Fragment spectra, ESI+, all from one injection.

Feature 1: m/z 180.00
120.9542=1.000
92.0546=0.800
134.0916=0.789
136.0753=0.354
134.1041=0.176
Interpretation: Reads as inorganic or metal-containing ion. This scan alone may not settle the call. Estimated probability 0.78. RT 385 s.

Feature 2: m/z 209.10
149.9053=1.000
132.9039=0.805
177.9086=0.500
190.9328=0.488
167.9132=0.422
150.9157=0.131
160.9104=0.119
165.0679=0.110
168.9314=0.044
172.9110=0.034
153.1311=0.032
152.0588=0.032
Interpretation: Reads as inorganic or metal-containing ion. Estimated probability 0.80. RT 385 s.

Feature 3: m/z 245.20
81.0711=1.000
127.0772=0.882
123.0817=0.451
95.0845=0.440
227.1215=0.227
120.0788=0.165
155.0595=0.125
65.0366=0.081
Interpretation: Reads as inorganic or metal-containing ion. This scan alone may not settle the call. Estimated probability 0.78. RT 386 s.

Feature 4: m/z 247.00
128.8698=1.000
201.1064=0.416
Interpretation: Reads as inorganic or metal-containing ion. This scan alone may not settle the call. Estimated probability 0.78. RT 386 s.

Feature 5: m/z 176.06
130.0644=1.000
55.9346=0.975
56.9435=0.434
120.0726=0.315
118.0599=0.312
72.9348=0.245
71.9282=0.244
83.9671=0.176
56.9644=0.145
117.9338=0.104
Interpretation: Reads as inorganic or metal-containing ion. This scan alone may not settle the call. Estimated probability 0.78. RT 386 s.

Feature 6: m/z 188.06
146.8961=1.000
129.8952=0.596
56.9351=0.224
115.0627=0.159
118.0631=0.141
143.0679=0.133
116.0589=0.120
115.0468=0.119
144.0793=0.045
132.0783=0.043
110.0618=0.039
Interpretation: Reads as inorganic or metal-containing ion. Estimated probability 0.80. RT 386 s.

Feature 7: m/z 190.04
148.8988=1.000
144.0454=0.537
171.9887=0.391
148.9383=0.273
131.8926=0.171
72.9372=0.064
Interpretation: Reads as inorganic or metal-containing ion. This scan alone may not settle the call. Estimated probability 0.78. RT 386 s.

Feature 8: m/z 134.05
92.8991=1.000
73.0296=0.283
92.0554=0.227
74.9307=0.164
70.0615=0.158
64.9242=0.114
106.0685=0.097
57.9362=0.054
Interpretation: Reads as inorganic or metal-containing ion. This scan alone may not settle the call. Estimated probability 0.78. RT 387 s.

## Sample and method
Species: Mus musculus
Acquired on: ABI Sciex 5600 TripleTOF
Material: serum
Genotype: Ahr heterozygous (Ahr+/-)
Treatment: none (chow diet)
Sample: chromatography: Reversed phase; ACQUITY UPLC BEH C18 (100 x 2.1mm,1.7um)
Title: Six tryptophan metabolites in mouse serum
